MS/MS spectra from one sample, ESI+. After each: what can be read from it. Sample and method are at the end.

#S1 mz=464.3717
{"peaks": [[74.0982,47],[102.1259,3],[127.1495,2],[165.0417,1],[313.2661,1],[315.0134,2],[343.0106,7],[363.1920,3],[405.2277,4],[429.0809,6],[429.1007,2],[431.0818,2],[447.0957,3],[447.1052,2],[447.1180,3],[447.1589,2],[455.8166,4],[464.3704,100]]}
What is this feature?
Best ion formula, uncertain: C28H50NO4+. This scan alone may not settle the call. Retention time: 491 s.

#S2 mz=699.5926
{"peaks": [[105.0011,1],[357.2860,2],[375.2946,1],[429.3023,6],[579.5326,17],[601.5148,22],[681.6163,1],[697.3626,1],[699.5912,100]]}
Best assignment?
Likely inorganic or metal-containing ion. Retention time: 544 s.

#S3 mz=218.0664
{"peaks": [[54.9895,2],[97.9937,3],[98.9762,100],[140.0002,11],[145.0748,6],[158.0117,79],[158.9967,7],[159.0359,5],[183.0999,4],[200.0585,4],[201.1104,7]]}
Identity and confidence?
Reads as calcium adduct ion (CaC5H17NO4Na+). Retention time: 528 s.

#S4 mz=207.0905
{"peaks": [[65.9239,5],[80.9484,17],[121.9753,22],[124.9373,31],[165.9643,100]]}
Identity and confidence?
Likely inorganic or metal-containing ion. Retention time: 488 s.

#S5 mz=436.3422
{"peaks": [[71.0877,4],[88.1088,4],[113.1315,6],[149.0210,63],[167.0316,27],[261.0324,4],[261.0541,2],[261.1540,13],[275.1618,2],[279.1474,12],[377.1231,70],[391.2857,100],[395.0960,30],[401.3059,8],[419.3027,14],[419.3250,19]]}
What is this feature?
Losses from the precursor: C2H7N to 391.2857. Small ions: 113.1315 C8H17+. Retention time: 483 s.

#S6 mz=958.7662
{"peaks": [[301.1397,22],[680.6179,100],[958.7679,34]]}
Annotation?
Best ion formula, uncertain: C56H105NNaO9+. Another ion of the same compound would help confirm this. Retention time: 559 s.
Peak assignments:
  301.1397 C16H22NaO4+
  958.7679 C56H105NNaO9+ precursor

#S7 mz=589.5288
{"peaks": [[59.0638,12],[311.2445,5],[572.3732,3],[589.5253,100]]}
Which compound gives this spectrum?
Composition C37H69N2O3+; not identified further. Another ion of the same compound would help confirm this. Retention time: 495 s.

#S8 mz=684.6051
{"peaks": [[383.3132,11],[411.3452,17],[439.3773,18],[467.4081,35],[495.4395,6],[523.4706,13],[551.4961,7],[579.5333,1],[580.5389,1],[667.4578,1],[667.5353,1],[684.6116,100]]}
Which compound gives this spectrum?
Candidate ion formulas, none certain: C41H83NO4P+, score 0.46. Retention time: 551 s.

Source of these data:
Method: positive mode QTOF lipidomics
Run type: standard
Material: lipid standard mixture
Dataset: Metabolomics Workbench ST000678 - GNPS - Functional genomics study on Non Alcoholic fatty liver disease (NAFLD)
